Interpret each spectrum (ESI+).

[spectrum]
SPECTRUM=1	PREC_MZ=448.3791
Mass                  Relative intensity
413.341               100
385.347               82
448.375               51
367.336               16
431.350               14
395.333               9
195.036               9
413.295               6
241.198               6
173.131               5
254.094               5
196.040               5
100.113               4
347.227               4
Formula candidates: C28H50NO3+ (score 0.69, explains 58%). Under C28H50NO3+: peaks explained: 431.350 C28H47O3+, 413.341 C28H45O2+, 395.333 C28H43O+, 385.347 C27H45O+, 367.336 C27H43+. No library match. Observed at 3.0 min.

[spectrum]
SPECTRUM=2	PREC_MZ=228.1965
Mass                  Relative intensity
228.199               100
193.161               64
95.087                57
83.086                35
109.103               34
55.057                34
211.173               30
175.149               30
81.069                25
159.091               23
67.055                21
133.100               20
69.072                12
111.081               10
Precursor loses H2O + NH3 to 193.161. Fragments with one fitting formula: 111.081 C7H11O+, 95.087 C7H11+, 83.086 C6H11+, 81.069 C6H9+, 67.055 C5H7+. No formula scored well. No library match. Observed at 3.1 min.

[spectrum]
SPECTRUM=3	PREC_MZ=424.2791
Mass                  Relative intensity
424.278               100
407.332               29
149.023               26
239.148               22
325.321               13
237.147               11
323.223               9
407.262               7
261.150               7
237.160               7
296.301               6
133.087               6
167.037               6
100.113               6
Fragments with one fitting formula: 133.087 C6H13O3+. Often a marker: 133.087 (polyethylene glycol unit); isomers are possible. No formula scored well. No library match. Observed at 3.1 min.

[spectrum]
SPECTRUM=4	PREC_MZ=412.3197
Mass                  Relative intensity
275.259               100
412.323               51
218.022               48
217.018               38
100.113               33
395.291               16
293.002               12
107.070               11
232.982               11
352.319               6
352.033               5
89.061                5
Fragments with one fitting formula: 107.070 C4H11O3+, 100.113 C6H14N+. No formula scored well. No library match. Observed at 3.2 min.

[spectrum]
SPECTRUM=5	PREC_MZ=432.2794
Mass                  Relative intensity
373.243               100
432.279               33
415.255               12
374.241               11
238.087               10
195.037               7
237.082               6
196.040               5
Precursor loses NH3 to 415.255. No formula scored well. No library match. Observed at 3.2 min.

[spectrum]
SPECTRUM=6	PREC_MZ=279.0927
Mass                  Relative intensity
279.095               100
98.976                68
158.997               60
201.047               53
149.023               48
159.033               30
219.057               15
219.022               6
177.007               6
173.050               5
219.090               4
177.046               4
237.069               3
Composition C18H16OP+; not identified further. Some main peaks are unassigned, so the spectrum may be mixed. Observed at 3.2 min.

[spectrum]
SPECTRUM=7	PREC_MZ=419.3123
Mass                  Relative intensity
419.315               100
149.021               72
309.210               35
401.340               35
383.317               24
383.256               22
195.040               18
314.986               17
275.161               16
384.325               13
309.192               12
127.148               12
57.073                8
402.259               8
Fragments with one fitting formula: 127.148 C9H19+. No formula scored well. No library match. Observed at 3.3 min.

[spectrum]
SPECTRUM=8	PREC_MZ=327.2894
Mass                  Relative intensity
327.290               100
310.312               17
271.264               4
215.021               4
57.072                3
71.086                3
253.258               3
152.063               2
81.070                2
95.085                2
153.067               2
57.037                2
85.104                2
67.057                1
Fragments with one fitting formula: 95.085 C7H11+, 81.070 C6H9+, 71.086 C5H11+. No formula scored well. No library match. Observed at 3.3 min.

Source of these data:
Organism or sample type: Homo sapiens
Sample metadata: method: positive mode QTOF; material: cultured liver cells; strain: Huh-7
Dataset: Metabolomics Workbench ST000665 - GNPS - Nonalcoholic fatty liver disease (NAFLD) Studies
